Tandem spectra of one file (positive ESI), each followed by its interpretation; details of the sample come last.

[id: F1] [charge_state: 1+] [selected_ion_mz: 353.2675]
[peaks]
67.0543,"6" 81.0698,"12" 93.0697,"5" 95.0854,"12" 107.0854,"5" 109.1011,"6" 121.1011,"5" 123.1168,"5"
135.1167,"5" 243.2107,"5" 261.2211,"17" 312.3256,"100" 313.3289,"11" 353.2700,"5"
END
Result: Ion formula C21H37O4+; adduct and structure open. Some main peaks are unassigned, so the spectrum may be mixed. Retention time: 9.4 min.

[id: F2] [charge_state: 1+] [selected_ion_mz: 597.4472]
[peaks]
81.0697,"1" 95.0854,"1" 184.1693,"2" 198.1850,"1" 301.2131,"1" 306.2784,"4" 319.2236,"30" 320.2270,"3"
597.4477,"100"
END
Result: Ion formula probably C36H62NaO5+. Retention time: 9.3 min.
Fragment ions: 597.4477 C36H62NaO5+ (precursor); 319.2236 C18H32NaO3+
Structure candidates for C36H62O5 [M+Na]+, most likely first: 0.10 CCC=CCC=CCC(O)CCCCCCCCC(=O)OC(CC=CCC=CCC)CCCCCCCCC(=O)O; 0.05 CCC=CCCC(O)CC=CCCCCCCCC(=O)OC(CC=CCCCCCCCC(=O)O)CCC=CCC; 0.85 not listed

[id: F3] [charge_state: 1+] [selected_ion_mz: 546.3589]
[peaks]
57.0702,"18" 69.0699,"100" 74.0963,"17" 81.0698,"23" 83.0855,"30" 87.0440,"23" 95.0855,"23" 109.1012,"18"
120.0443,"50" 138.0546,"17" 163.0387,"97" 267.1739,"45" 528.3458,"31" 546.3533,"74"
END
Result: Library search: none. Formula: undetermined. Small ions: 138.0546 C7H8NO2+, 109.1012 C8H13+, 95.0855 C7H11+, 87.0440 C4H7O2+, 83.0855 C6H11+, 81.0698 C6H9+, 74.0963 C4H12N+, 69.0699 C5H9+, 57.0702 C4H9+. Retention time: 9.3 min.

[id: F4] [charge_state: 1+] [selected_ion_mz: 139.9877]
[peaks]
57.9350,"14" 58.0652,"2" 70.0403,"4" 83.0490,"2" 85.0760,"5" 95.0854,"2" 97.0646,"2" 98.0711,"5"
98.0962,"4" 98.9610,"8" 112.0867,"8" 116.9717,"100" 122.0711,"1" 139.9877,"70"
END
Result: Reads as inorganic or metal-containing ion. A better scan would help confirm this. Retention time: 9.3 min.

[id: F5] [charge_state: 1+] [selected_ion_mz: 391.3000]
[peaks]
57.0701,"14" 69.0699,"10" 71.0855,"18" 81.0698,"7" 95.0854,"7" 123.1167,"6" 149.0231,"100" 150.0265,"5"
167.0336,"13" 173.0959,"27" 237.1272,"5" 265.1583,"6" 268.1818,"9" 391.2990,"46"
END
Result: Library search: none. Formula: undetermined. Small ions: 123.1167 C9H15+, 95.0854 C7H11+, 81.0698 C6H9+, 71.0855 C5H11+, 69.0699 C5H9+, 57.0701 C4H9+. Retention time: 9.4 min.

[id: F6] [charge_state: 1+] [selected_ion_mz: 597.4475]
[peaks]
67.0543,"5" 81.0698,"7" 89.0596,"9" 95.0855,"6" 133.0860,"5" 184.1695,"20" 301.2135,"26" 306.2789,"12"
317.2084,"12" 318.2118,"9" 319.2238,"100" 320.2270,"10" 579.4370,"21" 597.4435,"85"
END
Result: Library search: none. Formula: undetermined. Precursor loses H2O to 579.4370. Small ions: 95.0855 C7H11+, 89.0596 C4H9O2+, 81.0698 C6H9+, 67.0543 C5H7+. Retention time: 9.4 min.

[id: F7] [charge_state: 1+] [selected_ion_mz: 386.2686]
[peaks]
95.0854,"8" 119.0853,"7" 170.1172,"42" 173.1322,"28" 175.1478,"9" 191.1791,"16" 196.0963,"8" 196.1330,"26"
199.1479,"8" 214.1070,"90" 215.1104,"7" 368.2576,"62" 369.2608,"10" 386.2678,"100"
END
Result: C24H36NO3+; most likely C24H35NO3 as [M+H]+. No structure assigned. Retention time: 9.3 min.
Fragment ions: 386.2678 C24H36NO3+ (precursor); 368.2576 C24H34NO2+ (H2O lost); 199.1479 C15H19+; 196.1330 C11H18NO2+; 196.0963 C10H14NO3+; 191.1791 C14H23+; 175.1478 C13H19+; 173.1322 C13H17+; 170.1172 C9H16NO2+; 119.0853 C9H11+; 95.0854 C7H11+

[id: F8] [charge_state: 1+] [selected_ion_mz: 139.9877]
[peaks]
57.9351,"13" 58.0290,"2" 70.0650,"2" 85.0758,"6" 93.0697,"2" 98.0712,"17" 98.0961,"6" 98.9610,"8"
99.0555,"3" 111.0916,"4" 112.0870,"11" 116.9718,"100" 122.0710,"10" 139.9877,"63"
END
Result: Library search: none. Formula: undetermined. Retention time: 9.5 min.

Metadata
Source: Alternaria
MS platform: Q Exactive
Study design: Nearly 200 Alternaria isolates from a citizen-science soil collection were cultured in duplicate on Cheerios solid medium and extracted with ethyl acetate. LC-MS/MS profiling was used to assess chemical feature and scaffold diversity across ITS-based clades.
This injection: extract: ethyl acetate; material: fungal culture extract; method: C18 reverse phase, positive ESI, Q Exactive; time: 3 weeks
Data set: Chemical and Genetic Fungal Diversity
